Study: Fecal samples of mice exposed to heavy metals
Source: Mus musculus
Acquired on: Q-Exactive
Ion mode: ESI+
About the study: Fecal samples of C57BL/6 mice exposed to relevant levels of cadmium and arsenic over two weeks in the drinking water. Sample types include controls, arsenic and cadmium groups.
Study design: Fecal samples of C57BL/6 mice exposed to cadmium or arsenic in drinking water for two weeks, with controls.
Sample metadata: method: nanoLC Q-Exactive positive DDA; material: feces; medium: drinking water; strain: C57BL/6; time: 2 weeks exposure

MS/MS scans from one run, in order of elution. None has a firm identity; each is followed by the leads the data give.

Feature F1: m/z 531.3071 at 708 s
strong (>30%): 120.0812 [C8H10N+] 261.1602 [C15H21N2O2+]
medium (5-30%): 86.0972 [C5H12N+] 147.1172 [C11H15+] 165.1278 [C11H17O+] 183.1385 [C11H19O2+] 216.1388 [C14H18NO+] 229.1439 [C12H21O4+] 233.1653 [C14H21N2O+]
weak (<5%): 188.1438 193.1230 [C12H17O2+] 217.1228 235.1333 [C14H19O3+] 262.1637
Result: Tentative composition C29H43N2O7+. Estimated probability 0.78.

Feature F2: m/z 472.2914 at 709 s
strong (>30%): 86.0972 [C5H12N+] 132.1023 [C6H14NO2+] 156.1387 [C9H18NO+]
medium (5-30%): 71.0500 [C4H7O+] 184.1337 [C10H18NO2+] 202.1444 [C10H20NO3+]
weak (<5%): 72.0815 118.0868 165.1275 180.1027 227.1765
Result: Tentative composition C24H42NO8+. Estimated probability 0.65.

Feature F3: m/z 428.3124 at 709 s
strong (>30%): 86.0971 [C5H12N+] 132.1023 [C6H14NO2+]
medium (5-30%): 71.0500 [C4H7O+] 156.1387 [C9H18NO+] 184.1338 [C10H18NO2+] 202.1443 [C10H20NO3+]
weak (<5%): 70.0662 72.0816 86.0607 116.0709 118.0866 [C5H12NO2+] 227.1773 238.1440 275.0560
Result: C22H42N3O5+; most likely C22H41N3O5 as [M+H]+. No structure assigned. Class: Carboxylic acids and derivatives. Estimated probability 0.79.
